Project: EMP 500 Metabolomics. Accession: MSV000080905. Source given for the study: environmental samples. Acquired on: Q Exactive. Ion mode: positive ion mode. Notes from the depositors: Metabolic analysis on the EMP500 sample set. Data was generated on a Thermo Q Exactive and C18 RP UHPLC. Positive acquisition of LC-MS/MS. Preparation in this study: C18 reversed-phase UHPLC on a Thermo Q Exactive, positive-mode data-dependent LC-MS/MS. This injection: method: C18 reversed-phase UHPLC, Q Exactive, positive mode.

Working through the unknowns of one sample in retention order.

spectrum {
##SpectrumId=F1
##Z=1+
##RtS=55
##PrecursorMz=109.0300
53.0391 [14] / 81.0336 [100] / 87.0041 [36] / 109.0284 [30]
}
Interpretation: C6H5O2+; most likely C6H4O2 as [M+H]+. No structure assigned. Confidence 0.80.
Candidates for C6H4O2 [M+H]+, with the chance of each: 30% 1,4-benzoquinone, O=C1C=CC(=O)C=C1 | 7% 1,2-Benzoquinone, O=C1C=CC=CC1=O | 4% 7-oxabicyclo[2.2.1]hepta-3,5-dien-2-one, O=C1C=C2C=CC1O2 | 59% none of these
Assigned peaks: m/z 53.0391 C4H5+ (C2O2 lost) | m/z 81.0336 C5H5O+ (CO lost) | m/z 109.0284 precursor

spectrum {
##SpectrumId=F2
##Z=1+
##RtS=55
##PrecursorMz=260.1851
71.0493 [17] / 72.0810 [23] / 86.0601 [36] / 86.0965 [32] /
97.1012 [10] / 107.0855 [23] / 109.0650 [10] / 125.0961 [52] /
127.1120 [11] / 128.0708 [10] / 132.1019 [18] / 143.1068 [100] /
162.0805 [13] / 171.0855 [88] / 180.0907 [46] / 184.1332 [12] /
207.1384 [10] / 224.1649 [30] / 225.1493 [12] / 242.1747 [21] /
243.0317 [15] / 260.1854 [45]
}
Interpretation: Tentative composition C13H26NO4+. Confidence 0.84.
Assigned peaks: m/z 71.0493 C4H7O+ | m/z 72.0810 C4H10N+ | m/z 86.0601 C4H8NO+ | m/z 86.0965 C5H12N+ | m/z 97.1012 C7H13+ | m/z 107.0855 C8H11+ | m/z 109.0650 C7H9O+ | m/z 125.0961 C8H13O+ | m/z 127.1120 C8H15O+ | m/z 128.0708 C6H10NO2+ | m/z 132.1019 C6H14NO2+ | m/z 143.1068 C8H15O2+ | m/z 184.1332 C10H18NO2+ (C3H8O2 lost) | m/z 207.1384 C13H19O2+ (2 H2O + NH3 lost) | m/z 224.1649 C13H22NO2+ (2 H2O lost) | m/z 225.1493 C13H21O3+ (H2O + NH3 lost) | m/z 242.1747 C13H24NO3+ (H2O lost) | m/z 260.1854 precursor

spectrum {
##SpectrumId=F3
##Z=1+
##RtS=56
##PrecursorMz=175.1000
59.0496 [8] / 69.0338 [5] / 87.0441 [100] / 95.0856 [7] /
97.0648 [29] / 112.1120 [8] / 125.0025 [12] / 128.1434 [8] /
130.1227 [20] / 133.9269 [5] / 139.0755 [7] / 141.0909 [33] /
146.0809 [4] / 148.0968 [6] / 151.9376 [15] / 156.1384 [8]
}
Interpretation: By mass alone: 112.1120 C7H14N+, 95.0856 C7H11+.

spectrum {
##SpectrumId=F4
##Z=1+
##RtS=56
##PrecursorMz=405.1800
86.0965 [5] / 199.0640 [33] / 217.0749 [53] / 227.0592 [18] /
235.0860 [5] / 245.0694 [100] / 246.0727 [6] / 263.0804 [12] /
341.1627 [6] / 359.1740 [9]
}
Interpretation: Formula candidates: C16H29N4O6S+, score 0.30.

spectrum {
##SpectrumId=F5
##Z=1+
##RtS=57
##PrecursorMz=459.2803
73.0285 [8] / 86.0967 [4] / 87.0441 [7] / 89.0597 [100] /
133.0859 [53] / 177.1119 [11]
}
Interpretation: Tentatively decaethylene glycol, OCCOCCOCCOCCOCCOCCOCCOCCOCCOCCO (C20H42O11, [M+H]+). Likely class: Organooxygen compounds. Confidence 0.66.
Candidates for C20H42O11 [M+H]+, with the chance of each: 66% decaethylene glycol, OCCOCCOCCOCCOCCOCCOCCOCCOCCOCCO | 34% none of these
Assigned peaks: m/z 73.0285 C3H5O2+ | m/z 87.0441 C4H7O2+ | m/z 89.0597 C4H9O2+ | m/z 133.0859 C6H13O3+ | m/z 177.1119 C8H17O4+

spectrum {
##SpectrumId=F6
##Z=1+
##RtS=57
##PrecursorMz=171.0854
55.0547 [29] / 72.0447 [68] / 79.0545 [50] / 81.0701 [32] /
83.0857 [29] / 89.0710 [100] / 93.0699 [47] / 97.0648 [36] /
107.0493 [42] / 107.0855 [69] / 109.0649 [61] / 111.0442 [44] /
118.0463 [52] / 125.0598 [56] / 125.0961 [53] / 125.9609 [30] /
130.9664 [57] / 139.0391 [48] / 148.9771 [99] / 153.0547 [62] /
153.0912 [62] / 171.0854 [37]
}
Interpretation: By mass alone: 125.0961 C8H13O+, 109.0649 C7H9O+, 107.0855 C8H11+, 97.0648 C6H9O+, 93.0699 C7H9+, 89.0710 C3H9N2O+, 83.0857 C6H11+, 81.0701 C6H9+, 79.0545 C6H7+, 72.0447 C3H6NO+, 55.0547 C4H7+.

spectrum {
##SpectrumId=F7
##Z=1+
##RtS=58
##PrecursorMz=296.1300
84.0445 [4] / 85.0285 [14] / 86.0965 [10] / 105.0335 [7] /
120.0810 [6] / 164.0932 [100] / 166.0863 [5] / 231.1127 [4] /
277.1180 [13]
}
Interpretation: By mass alone: 120.0810 C8H10N+, 86.0965 C5H12N+, 85.0285 C4H5O2+.

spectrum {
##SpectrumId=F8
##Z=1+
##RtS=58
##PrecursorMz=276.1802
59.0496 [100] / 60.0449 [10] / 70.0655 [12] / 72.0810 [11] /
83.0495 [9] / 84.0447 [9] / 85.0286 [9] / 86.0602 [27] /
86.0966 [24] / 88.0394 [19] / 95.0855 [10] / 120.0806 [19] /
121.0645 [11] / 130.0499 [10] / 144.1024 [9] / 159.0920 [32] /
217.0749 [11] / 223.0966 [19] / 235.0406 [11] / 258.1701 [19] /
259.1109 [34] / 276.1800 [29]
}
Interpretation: C13H26NO5+; most likely C13H25NO5 as [M+H]+. No structure assigned. Confidence 0.72.
Assigned peaks: m/z 59.0496 C3H7O+ | m/z 60.0449 C2H6NO+ | m/z 70.0655 C4H8N+ | m/z 72.0810 C4H10N+ | m/z 83.0495 C5H7O+ | m/z 84.0447 C4H6NO+ | m/z 85.0286 C4H5O2+ | m/z 86.0602 C4H8NO+ | m/z 86.0966 C5H12N+ | m/z 88.0394 C3H6NO2+ | m/z 95.0855 C7H11+ | m/z 120.0806 C8H10N+ | m/z 121.0645 C8H9O+ | m/z 130.0499 C5H8NO3+ | m/z 144.1024 C7H14NO2+ | m/z 258.1701 C13H24NO4+ (H2O lost) | m/z 276.1800 precursor
